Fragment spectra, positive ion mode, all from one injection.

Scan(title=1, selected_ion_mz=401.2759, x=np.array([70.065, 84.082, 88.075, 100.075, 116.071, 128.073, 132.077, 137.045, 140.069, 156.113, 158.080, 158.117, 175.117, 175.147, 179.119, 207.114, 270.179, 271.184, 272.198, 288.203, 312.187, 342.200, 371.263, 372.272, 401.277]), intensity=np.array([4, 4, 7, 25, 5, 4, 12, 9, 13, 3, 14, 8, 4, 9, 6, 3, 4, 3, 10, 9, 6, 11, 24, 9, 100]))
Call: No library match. Formula candidates: C19H37N4O5+ (93% of fragment height). Precursor loses CH2O to 371.263, C3H9N to 342.200. Fragments with one fitting formula: 116.071 C5H10NO2+, 88.075 C4H10NO+, 84.082 C5H10N+, 70.065 C4H8N+. It comes off at 26 s.

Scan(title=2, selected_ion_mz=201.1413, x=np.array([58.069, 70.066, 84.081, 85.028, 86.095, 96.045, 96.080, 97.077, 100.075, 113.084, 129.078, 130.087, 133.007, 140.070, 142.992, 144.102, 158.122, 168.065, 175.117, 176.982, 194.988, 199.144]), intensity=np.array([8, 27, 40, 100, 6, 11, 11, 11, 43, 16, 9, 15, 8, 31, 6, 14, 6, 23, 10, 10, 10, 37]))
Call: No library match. Formula: undetermined. Fragments with one fitting formula: 96.080 C6H10N+, 84.081 C5H10N+. It comes off at 26 s.

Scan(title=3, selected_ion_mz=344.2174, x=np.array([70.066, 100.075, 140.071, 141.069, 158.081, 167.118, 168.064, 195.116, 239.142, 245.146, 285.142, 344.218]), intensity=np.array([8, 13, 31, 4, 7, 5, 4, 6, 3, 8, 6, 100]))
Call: Best ion formula, uncertain: C16H30N3O5+. It comes off at 43 s.

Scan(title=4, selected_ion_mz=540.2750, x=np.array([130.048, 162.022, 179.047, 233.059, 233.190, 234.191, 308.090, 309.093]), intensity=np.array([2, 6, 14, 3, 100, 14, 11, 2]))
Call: C26H42N3O7S+; most likely C26H41N3O7S as [M+H]+. No structure assigned. Class: Carboxylic acids and derivatives. It comes off at 317 s.

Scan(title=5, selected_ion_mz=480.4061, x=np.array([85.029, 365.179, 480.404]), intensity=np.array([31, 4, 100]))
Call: Composition C29H54NO4+; not identified further. Class: Fatty Acyls. A better scan would help confirm this. It comes off at 502 s.

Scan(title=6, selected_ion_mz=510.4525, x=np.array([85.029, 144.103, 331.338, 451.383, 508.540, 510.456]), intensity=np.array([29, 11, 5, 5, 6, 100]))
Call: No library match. Formula candidates: C31H60NO4+ (70% of fragment height). Fragments with one fitting formula: 144.103 C7H14NO2+, 85.029 C4H5O2+. It comes off at 569 s.

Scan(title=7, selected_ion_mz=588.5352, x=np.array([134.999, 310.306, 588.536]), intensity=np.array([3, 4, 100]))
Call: Best ion formula, uncertain: C36H71NNaO3+. This ion alone may not settle the call. It comes off at 721 s.

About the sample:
Source given for the study: food metagenome
Instrument: maXis
Study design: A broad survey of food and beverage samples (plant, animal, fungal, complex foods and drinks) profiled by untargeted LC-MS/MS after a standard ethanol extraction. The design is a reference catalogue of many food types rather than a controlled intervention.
Sample metadata: method: C18 reverse phase UHPLC, ESI positive, Bruker maXis impact HD; material: Beef_steaks_and_meat_raw; setting: solid material, frozen; extract: ethanol-water (19:1)
Study: GFOP - Food - Beverage - Data set 1
Keywords: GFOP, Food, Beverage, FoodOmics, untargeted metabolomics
